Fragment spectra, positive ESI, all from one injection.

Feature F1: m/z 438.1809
72.045 14 C3H6NO+
96.081 7 C6H10N+
124.076 7 C7H10NO+
152.107 100 C9H14NO+
153.048 38 C7H9N2S+
153.111 12
155.064 10 C7H11N2S+
169.134 12 C9H17N2O+
181.044 8
198.071 6
199.055 8
225.081 8
233.075 6 C12H13N2OS+
260.085 5 C13H14N3OS+
276.117 45 C14H18N3OS+
277.123 11
278.098 6
303.127 11
304.112 7 C15H18N3O2S+
305.146 14 C15H21N4OS+
306.132 10
331.124 12 C16H19N4O2S+
333.139 32 C16H21N4O2S+
348.188 23 C17H26N5OS+ loss of C2H2O4
349.170 15 C17H25N4O2S+ loss of C2H3NO3
366.196 7 C17H28N5O2S+ loss of C2O3
376.180 76 C18H26N5O2S+ loss of CH2O3
377.185 17
What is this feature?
Tentatively CN1CCc2nc(C(=O)NC3CC(C(=O)N(C)C)CCC3NC(=O)C(=O)O)sc2C1 (C19H27N5O5S, [M+H]+). Confidence 0.56. RT = 33 s.
Candidates for C19H27N5O5S [M+H]+, with the chance of each: CN1CCc2nc(C(=O)NC3CC(C(=O)N(C)C)CCC3NC(=O)C(=O)O)sc2C1 (56%) | CN1CCc2nc(C(=O)NC3CCC(C(=O)N(C)C)CC3NC(=O)C(=O)O)sc2C1 (in silico) (4%) | none of these (40%)

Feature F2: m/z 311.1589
97.064 5 C6H9O+
101.059 8 C5H9O2+
111.056 4 C5H7N2O+
112.040 8 C5H6NO2+
121.102 5 C9H13+
123.081 4
135.048 3
139.041 10
149.072 7 C8H9N2O+
175.088 4 C10H11N2O+
181.083 4 C5H13N2O5+
191.115 6
193.097 30 C10H13N2O2+
194.097 5 C14H12N+
209.129 31 C11H17N2O2+
210.091 4 C14H12NO+
210.130 5
211.105 22
212.108 5
213.127 7
237.107 4
251.095 4
251.128 4 C14H19O4+ loss of CH4N2O
275.143 5
293.148 25 C15H21N2O4+ loss of H2O
309.130 7
309.176 36
311.160 100 C15H23N2O5+ precursor
What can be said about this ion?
Ion formula probably C15H23N2O5+. Confidence 0.59. RT = 188 s

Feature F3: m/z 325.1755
84.082 10 C5H10N+
101.061 5 C5H9O2+
111.079 3 C7H11O+
112.076 7 C6H10NO+
123.082 3
125.071 5 C6H9N2O+
126.055 8 C6H8NO2+
130.086 9 C6H12NO2+
130.123 3 C7H16NO+
140.070 4 C7H10NO2+
161.093 3 C6H13N2O3+
163.091 3
173.098 2 C12H13O+
177.092 3 C11H13O2+
179.115 3
181.083 3 C5H13N2O5+
187.078 3
207.114 25 C11H15N2O2+
208.116 5
225.124 38 C11H17N2O3+
226.128 5
259.149 3
267.120 5 C14H19O5+ loss of C2H6N2
307.127 2
307.165 11 C16H23N2O4+ loss of H2O
308.157 3
323.152 8
325.176 100 C16H25N2O5+ precursor
Which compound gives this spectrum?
Ion formula probably C16H25N2O5+. A better scan would help confirm this. Confidence 0.84. RT = 194 s

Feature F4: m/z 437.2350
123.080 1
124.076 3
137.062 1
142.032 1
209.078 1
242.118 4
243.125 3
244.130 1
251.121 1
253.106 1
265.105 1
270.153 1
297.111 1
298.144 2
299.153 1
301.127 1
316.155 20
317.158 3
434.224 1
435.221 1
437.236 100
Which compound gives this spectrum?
The ion is C18H38NaO10+. This ion alone may not settle the call. RT = 210 s

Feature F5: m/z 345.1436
101.059 5 C5H9O2+
107.086 5 C8H11+
109.066 4 C7H9O+
123.042 13
123.080 11
137.096 5 C9H13O+
143.083 6
145.102 5 C11H13+
146.058 5 C7H9NNaO+
149.060 7 C9H9O2+
152.101 5
159.114 5
161.094 6 C9H14NaO+
166.094 4
167.075 6
181.084 5
197.079 5
204.064 64
206.069 5
207.050 12
220.035 5
222.073 6 C9H13NNaO4+
230.119 5 C14H16NO2+
257.131 6 C15H17N2O2+ loss of CH5NaO3
275.141 12 C15H19N2O3+ loss of CH3NaO2
300.130 8
343.164 8
345.143 100 C16H22N2NaO5+ precursor
Best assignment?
Ion formula probably C16H22N2NaO5+. This ion alone may not settle the call. Confidence 0.63. RT = 221 s

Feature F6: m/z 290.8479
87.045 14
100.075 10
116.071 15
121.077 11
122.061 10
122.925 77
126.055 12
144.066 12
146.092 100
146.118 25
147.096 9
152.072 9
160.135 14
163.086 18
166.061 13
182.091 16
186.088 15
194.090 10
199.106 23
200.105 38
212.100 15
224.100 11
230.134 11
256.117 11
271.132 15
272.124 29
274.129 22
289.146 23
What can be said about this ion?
Low-mass fragments fit 87.045 C4H7O2+. No formula scored well. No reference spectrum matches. RT = 14 s

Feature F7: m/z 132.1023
69.071 14 C5H9+ loss of CH5NO2
84.081 7 C5H10N+ loss of CH4O2
85.086 5
86.097 100 C5H12N+ loss of CH2O2
87.098 13
What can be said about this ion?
[M+H]+ of C6H13NO2; probably Isoleucine, CCC(C)C(N)C(=O)O or a near isomer. Confidence 0.82. RT = 20 s.
Candidates for C6H13NO2 [M+H]+, with the chance of each: Isoleucine, CCC(C)C(N)C(=O)O (82%) | none of these (18%)

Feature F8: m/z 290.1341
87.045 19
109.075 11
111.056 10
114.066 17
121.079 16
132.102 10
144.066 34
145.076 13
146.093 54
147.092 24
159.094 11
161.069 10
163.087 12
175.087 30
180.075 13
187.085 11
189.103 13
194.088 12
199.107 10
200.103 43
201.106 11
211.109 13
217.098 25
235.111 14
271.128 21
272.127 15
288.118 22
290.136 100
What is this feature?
Candidate ion formulas, none certain: C11H20N3O6+ (69% of fragment height). Top candidate: [M+H]+ of C11H19N3O6. Assuming C11H20N3O6+: main product ions: 211.109 C10H15N2O3+, 200.103 C8H14N3O3+, 199.107 C9H15N2O3+, 180.075 C8H10N3O2+, 175.087 C10H11N2O+, 163.087 C9H11N2O+, 147.092 C9H11N2+, 146.093 C5H12N3O2+, 145.076 C9H9N2+, 144.066 C6H10NO3+, 132.102 C6H14NO2+, 114.066 C4H8N3O+, 111.056 C5H7N2O+, 109.075 C6H9N2+, 87.045 C4H7O2+. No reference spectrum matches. RT = 19 s

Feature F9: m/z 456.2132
86.097 6 C5H12N+
119.073 23
120.076 5
134.059 4 C8H8NO+
150.059 4
176.069 8 C10H10NO2+
234.096 4
252.105 14
253.107 6
254.118 35 C16H16NO2+
255.120 8
256.097 6 C15H14NO3+
269.130 50
270.136 11
298.107 12 C17H16NO4+
300.122 7
315.134 100 C17H19N2O4+
316.138 18
317.137 4
322.180 7 C21H24NO2+
338.185 5 C20H24N3O2+
382.216 7 C22H28N3O3+ loss of C2H2O3
383.196 36 C22H27N2O4+ loss of C2H3NO2
393.186 8
411.191 5 C23H27N2O5+ loss of CH3NO
428.220 21 C23H30N3O5+ loss of CO
429.218 4
454.183 7
Annotation?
[M+H]+ of C24H29N3O6; a weak lead is Renieramide, CC(C)CC1NC(=O)C(N)Cc2ccc(O)c(c2)Oc2ccc(cc2)CC(C(=O)O)NC1=O or something close to it. Class: Carboxylic acids and derivatives. Confidence 0.51. RT = 201 s.
Candidates for C24H29N3O6 [M+H]+, with the chance of each: Renieramide, CC(C)CC1NC(=O)C(N)Cc2ccc(O)c(c2)Oc2ccc(cc2)CC(C(=O)O)NC1=O (35%) | CCC(C)C1NC(=O)C(N)Cc2ccc(O)c(c2)Oc2ccc(cc2)CC(C(=O)O)NC1=O (in silico) (7%) | none of these (58%)

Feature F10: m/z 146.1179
60.082 4 C3H10N+ loss of C4H6O2
70.067 5
81.068 3
83.048 4
84.046 26 C4H6NO+ loss of C3H10O
84.082 22 C5H10N+ loss of C2H6O2
85.082 5
86.097 13 C5H12N+ loss of C2H4O2
87.045 100 C4H7O2+ loss of C3H9N
88.047 4
91.055 4
98.097 27 C6H12N+ loss of CH4O2
99.098 11
100.113 9 C6H14N+ loss of CH2O2
101.060 3
113.031 7
144.108 3
146.119 42 C7H16NO2+ precursor
What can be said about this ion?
The ion is C7H16NO2+. A better scan would help confirm this. Confidence 0.94. RT = 16 s

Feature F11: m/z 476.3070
86.098 20
89.060 77 C4H9O2+
133.085 100 C6H13O3+
138.088 15
149.063 20
154.123 17 C9H16NO+
177.111 37 C8H17O4+
190.090 20
197.056 15
203.055 19 C8H11O6+
209.077 16
216.124 36 C10H18NO4+
221.136 16
235.148 16 C18H19+
242.140 22 C12H20NO4+
251.126 20 C14H19O4+
255.119 25
260.112 55 C11H18NO6+
275.088 16
277.108 19
279.119 20
289.093 16
291.126 17
309.131 17
346.178 24
456.209 18
459.291 27
474.230 24
Identity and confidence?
Ion formula probably C20H46NO11+. Confidence 0.61. RT = 218 s

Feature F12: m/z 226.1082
79.055 8 C6H7+
80.051 10 C5H6N+
83.051 5 C5H7O+
100.933 5
101.059 12 C5H9O2+
106.066 14 C7H8N+
107.086 7 C8H11+
108.045 100 C6H6NO+
109.049 14
111.055 8
115.054 7 C9H7+
122.061 10 C7H8NO+
123.082 14
124.078 9
126.056 13 C6H8NO2+
136.014 5
136.082 7
146.065 6
148.074 8 C9H10NO+ loss of C2H6O3
149.092 7
151.075 6 C9H11O2+ loss of C2H5NO2
160.076 5 C10H10NO+ loss of CH6O3
162.093 7 C10H12NO+ loss of CH2O2 + H2O
164.105 5
168.116 6
178.086 19 C10H12NO2+ loss of CH4O2
181.134 5
224.132 19
What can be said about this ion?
Likely formula C11H15NO4 ([M+H]+, ion C11H16NO4+). A better scan would help confirm this. Confidence 0.79. RT = 24 s

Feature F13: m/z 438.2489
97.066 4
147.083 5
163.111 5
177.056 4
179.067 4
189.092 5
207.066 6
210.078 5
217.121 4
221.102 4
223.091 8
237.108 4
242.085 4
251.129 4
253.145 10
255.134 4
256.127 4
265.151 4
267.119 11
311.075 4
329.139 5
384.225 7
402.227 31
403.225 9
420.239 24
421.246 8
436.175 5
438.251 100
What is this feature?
Neutral losses: H2O to 420.239, 2 H2O to 402.227. No formula scored well. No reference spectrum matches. RT = 204 s

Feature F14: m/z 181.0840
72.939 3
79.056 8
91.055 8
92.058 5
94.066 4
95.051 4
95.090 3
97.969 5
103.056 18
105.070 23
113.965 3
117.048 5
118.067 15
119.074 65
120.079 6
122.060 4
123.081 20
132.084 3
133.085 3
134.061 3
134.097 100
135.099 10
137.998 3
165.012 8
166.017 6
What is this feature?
No formula scored well. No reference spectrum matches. RT = 34 s

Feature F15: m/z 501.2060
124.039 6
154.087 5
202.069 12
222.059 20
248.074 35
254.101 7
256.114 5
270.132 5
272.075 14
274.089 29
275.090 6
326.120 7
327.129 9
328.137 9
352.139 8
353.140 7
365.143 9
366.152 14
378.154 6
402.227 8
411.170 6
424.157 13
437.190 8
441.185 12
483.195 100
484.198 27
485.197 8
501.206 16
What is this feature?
Neutral losses: H2O to 483.195, C2H4O2 to 441.185. Candidate ion formulas, none certain: C26H33N2O6S+ (96% of fragment height). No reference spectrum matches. RT = 219 s

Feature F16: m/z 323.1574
96.082 3
124.076 28 C7H10NO+
136.076 36 C8H10NO+
164.071 100 C9H10NO2+
165.075 9
182.081 13 C9H12NO3+
Best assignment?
Ion formula probably C16H23N2O5+. Confidence 0.51. RT = 219 s

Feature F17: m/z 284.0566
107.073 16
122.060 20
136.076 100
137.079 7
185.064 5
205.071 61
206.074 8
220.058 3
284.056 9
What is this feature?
Tentatively Cc1c(OCC(F)(F)F)ccnc1CS(C)(=O)=O (C10H12F3NO3S, [M+H]+). Confidence 0.55. RT = 214 s.
Candidates for C10H12F3NO3S [M+H]+, with the chance of each: Cc1c(OCC(F)(F)F)ccnc1CS(C)(=O)=O (55%) | Cc1c(OCC(F)(F)F)ccnc1CS(=O)CO (8%) | none of these (37%)

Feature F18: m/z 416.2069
96.046 3 C5H6NO+
121.067 3
124.039 12 C6H6NO2+
138.055 3 C7H8NO2+
142.050 17 C6H8NO3+
143.051 2
147.081 2 C10H11O+
159.079 2 C11H11O+
171.080 3 C12H11O+
202.090 2
204.103 2 C12H14NO2+
209.094 2 C15H13O+
213.125 2 C15H17O+
221.095 2 C16H13O+
222.107 2
223.112 2 C16H15O+
225.129 2 C16H17O+
233.103 2 C10H17O6+
237.128 3 C17H17O+
238.131 2 C9H20NO6+
239.140 4 C17H19O+
247.112 3
263.141 2 C19H19O+
338.178 3 C21H24NO3+ loss of C2H6O3
356.181 2
374.198 2 C21H28NO5+ loss of C2H2O
401.184 2
416.207 100 C23H30NO6+ precursor
Which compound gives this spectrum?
Tentatively CC1=NC2(C(=O)CO)C(CC3C4CC(O)C5=CC(=O)C=CC5(C)C4C(O)CC32C)O1 (C23H29NO6, [M+H]+). Confidence 0.53. RT = 217 s.
Candidates for C23H29NO6 [M+H]+, with the chance of each: CC1=NC2(C(=O)CO)C(CC3C4CC(O)C5=CC(=O)C=CC5(C)C4C(O)CC32C)O1 (53%) | none of these (47%)

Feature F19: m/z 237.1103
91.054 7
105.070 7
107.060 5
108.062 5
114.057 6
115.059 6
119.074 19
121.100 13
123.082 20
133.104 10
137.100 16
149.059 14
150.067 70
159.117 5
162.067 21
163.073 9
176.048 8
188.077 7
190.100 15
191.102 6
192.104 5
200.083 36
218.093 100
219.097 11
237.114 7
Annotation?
Candidate ion formulas, none certain: C13H17O4+ (65% of fragment height). Top candidate: [M+H]+ of C13H16O4. Assuming C13H17O4+: peaks explained: 159.117 C12H15+, 149.059 C9H9O2+, 121.100 C9H13+, 105.070 C8H9+, 91.054 C7H7+. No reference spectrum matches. RT = 65 s

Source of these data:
Species named by the depositors: Homo sapiens
MS platform: maXis
Sample: extract: ethanol; method: C18 RP-UHPLC, positive polarity, Bruker maXis Impact
Data set: CIAO C18-LC-MS/MS Positive Polarity
